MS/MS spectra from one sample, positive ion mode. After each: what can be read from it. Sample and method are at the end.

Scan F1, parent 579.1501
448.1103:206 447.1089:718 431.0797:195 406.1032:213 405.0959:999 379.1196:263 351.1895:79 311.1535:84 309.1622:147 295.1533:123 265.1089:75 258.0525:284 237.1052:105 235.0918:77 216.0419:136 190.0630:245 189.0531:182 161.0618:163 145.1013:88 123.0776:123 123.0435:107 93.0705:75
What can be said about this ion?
Best ion formula, uncertain: C30H27O12+. Estimated probability 0.82. RT 247 s.

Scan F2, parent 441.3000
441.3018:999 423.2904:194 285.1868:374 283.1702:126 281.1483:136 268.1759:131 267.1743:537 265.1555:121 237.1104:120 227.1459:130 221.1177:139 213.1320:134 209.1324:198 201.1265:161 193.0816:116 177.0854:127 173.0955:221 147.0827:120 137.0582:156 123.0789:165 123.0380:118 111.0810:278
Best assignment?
Best ion formula, uncertain: C28H41O4+. RT 264 s.

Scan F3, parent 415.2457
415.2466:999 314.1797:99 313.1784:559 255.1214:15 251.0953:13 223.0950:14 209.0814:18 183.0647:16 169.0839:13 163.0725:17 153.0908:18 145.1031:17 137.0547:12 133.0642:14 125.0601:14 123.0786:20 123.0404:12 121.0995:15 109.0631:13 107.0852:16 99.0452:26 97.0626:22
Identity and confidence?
Best ion formula, uncertain: C25H35O5+. A better scan would help confirm this. Estimated probability 0.51. RT 311 s.
Possible structures for C25H34O5 [M+H]+ (probability): 17S-dihydroaustalide K, COc1c2c(c(C)c3c1C(=O)OC3)OC1(C)CCC3C(C)(C)C(O)CCC3(C)C1C2 18%; not listed 82%

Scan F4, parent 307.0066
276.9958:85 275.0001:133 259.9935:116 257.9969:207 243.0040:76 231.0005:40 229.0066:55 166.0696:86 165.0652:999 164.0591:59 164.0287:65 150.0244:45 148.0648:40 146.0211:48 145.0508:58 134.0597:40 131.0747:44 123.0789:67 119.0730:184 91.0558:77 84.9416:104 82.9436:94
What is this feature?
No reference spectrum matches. Candidate ion formulas, none certain: C11H13Cl2N2O2S+ 0.28. RT 190 s.

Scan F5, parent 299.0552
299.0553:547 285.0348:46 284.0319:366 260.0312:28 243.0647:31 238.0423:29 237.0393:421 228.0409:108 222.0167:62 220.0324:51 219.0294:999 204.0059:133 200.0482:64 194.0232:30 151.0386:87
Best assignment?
Best ion formula, uncertain: C16H11O6+. Estimated probability 0.77. RT 225 s.

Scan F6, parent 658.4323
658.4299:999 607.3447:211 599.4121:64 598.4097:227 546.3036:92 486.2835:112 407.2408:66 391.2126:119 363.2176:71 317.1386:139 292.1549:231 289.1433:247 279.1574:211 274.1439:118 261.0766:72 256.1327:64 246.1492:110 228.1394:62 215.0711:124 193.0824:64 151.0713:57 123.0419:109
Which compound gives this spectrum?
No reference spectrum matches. Candidate ion formulas, none certain: C38H60NO8+ 0.40. Neutral losses: C2H4O2 to 598.4097. RT 407 s.

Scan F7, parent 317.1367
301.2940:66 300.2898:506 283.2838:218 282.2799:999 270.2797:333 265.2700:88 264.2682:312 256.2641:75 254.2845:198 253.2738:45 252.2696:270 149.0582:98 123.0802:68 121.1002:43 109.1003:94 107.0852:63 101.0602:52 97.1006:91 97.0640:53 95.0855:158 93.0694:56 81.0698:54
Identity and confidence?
Best ion formula, uncertain: C16H22NaO5+. A better scan would help confirm this. Some main peaks are unassigned, so the spectrum may be mixed. RT 266 s.

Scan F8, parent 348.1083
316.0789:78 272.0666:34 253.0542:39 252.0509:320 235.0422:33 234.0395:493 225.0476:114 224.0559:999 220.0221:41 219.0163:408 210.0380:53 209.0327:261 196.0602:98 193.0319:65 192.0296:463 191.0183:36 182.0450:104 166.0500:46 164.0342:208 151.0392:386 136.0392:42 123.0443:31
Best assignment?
C17H18NO7+; most likely C17H17NO7 as [M+H]+. No structure assigned. Estimated probability 0.84. RT 211 s.

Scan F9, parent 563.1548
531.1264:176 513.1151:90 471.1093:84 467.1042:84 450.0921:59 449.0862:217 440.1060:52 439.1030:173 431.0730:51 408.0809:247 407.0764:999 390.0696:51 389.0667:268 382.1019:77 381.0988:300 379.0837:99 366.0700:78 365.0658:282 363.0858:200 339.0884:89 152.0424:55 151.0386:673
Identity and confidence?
C30H27O11+; most likely C30H26O11 as [M+H]+. No structure assigned. Estimated probability 0.90. RT 255 s.

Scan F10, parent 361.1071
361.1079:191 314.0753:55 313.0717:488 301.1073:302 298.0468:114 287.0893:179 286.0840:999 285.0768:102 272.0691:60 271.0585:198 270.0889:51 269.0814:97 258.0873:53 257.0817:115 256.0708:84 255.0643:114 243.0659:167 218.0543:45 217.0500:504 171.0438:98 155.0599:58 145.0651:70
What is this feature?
Best ion formula, uncertain: C22H17O5+. Estimated probability 0.62. RT 269 s.
Possible structures for C22H18O6 [M+H-H2O]+ (probability): COc1ccc(C2CC(=O)c3ccc4ccccc4c3O2)c(C(=O)O)c1OC 20%; not listed 80%

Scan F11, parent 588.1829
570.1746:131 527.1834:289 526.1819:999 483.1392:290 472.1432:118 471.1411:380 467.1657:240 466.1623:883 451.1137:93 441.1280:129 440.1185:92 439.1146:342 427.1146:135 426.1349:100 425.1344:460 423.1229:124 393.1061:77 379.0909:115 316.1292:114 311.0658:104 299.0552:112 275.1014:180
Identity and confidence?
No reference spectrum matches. Candidate ion formulas, none certain: C27H30N3O12+ 0.31. RT 195 s.

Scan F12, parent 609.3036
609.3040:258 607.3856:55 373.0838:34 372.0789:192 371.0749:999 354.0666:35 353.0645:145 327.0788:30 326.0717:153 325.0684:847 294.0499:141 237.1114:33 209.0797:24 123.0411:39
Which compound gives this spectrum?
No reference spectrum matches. Candidate ion formulas, none certain: C33H46NaO9+ 0.16. RT 386 s.

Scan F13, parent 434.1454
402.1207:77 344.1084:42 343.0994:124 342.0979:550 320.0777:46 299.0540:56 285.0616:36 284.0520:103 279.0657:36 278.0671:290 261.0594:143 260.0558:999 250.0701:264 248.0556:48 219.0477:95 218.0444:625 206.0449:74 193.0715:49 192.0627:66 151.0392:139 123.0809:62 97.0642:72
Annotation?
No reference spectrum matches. Candidate ion formulas, none certain: C21H24NO9+ 0.67; C22H28NO4S2+ 0.30. Low-mass fragments fit 123.0809 C8H11O+. RT 236 s.

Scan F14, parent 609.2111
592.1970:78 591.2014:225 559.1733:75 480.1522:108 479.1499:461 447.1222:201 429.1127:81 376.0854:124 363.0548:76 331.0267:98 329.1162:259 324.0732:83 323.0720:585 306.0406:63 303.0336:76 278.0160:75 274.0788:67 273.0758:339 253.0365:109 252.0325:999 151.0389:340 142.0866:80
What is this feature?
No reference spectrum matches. Candidate ion formulas, none certain: C24H37N2O16+ 0.26; C22H38N2NaO16+ 0.12. Neutral losses: H2O to 591.2014. Low-mass fragments fit 142.0866 C7H12NO2+. RT 219 s.

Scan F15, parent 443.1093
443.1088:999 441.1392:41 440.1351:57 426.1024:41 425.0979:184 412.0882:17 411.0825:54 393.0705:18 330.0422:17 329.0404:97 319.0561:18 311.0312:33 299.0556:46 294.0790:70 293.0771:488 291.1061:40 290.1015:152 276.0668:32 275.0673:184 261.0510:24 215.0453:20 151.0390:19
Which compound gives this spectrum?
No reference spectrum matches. Candidate ion formulas, none certain: C21H19N2O9+ 0.52. Assuming C21H19N2O9+: peaks explained: 425.0979 C21H17N2O8+, 293.0771 C13H13N2O6+, 275.0673 C13H11N2O5+. Neutral losses: H2O to 425.0979, CH4O to 411.0825. RT 203 s.

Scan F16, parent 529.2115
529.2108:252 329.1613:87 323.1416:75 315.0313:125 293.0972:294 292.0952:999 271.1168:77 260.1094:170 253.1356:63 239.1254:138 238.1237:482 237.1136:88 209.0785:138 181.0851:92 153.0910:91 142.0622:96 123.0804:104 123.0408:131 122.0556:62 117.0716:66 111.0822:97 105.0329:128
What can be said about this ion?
Fragments: 238.1237 C16H16NO+, 209.0785 C9H14NaO4+, 181.0851 C10H13O3+, 142.0622 C8H9NNa+, 123.0804 C8H11O+, 105.0329 C7H5O+. [M+Na]+ of C32H30N2O4, probably Asperphenamate, O=C(NC(COC(=O)C(Cc1ccccc1)NC(=O)c1ccccc1)Cc1ccccc1)c1ccccc1. Estimated probability 0.83. RT 297 s.
Possible structures for C32H30N2O4 [M+Na]+ (probability): Asperphenamate, O=C(NC(COC(=O)C(Cc1ccccc1)NC(=O)c1ccccc1)Cc1ccccc1)c1ccccc1 83%; not listed 17%

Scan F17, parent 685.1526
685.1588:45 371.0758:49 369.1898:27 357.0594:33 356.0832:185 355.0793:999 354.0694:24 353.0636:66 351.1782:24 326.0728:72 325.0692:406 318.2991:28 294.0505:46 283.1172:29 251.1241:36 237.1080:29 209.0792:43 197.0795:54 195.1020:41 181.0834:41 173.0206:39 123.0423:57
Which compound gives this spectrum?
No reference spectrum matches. Candidate ion formulas, none certain: C34H30NaO14+ 0.11. RT 267 s.

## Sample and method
Species: Pseudogymnoascus pannorum
Acquired on: impact HD
Preparation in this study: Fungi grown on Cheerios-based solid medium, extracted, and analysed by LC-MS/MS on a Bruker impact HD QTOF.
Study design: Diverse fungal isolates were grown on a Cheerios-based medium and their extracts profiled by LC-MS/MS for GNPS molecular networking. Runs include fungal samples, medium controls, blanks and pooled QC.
Sample metadata: material: fungal culture extract; medium: Cheerios-based medium
Title: Metabolomic fungi samples grown on a Cheerios-based medium UPDATED
Tags: Metabolomic, fungi, Microbes, Cheerios
Accession: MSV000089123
